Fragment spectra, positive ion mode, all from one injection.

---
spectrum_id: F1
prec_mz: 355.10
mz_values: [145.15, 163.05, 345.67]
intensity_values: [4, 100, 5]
[M+H]+ of C16H18O9; probably Chlorogenic Acid, O=C(C=Cc1ccc(O)c(O)c1)OC1CC(O)(C(=O)O)CC(O)C1O or a near isomer. This scan alone may not settle the call. Estimated probability 0.81. RT = 1053 s Energy setting: 35.
Chance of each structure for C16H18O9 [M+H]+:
- Chlorogenic Acid, O=C(C=Cc1ccc(O)c(O)c1)OC1CC(O)(C(=O)O)CC(O)C1O: 43%
- Cryptochlorogenic acid, O=C(C=Cc1ccc(O)c(O)c1)OC1C(O)CC(O)(C(=O)O)CC1O: 10%
- 1-Caffeoylquinic acid, O=C(C=Cc1ccc(O)c(O)c1)OC1(C(=O)O)CC(O)C(O)C(O)C1: 8%
- O=C(C=Cc1ccc(O)c(O)c1)OC1CC(O)C(C(=O)O)C(O)C1O: 3%
- O=C(C=Cc1ccc(O)c(O)c1)OC(=O)C1(O)CC(O)C(O)C(O)C1: 3%
- none of these: 33%

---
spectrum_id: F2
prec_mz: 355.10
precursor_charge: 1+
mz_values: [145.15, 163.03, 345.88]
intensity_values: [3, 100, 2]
Composition C16H19O9+; not identified further. This scan alone may not settle the call. RT = 1054 s Energy setting: 35.

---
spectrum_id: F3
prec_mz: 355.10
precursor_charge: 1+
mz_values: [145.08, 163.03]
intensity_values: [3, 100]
Composition C16H19O9+; not identified further. This scan alone may not settle the call. RT = 1058 s Energy setting: 35.

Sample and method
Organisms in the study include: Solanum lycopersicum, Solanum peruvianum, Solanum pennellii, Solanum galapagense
Acquired on: LTQ-FT (Thermo Fisher Scientific)
Run details: organism: Solanum pennellii; tissue: fruit; cultivar: LA0716
Project: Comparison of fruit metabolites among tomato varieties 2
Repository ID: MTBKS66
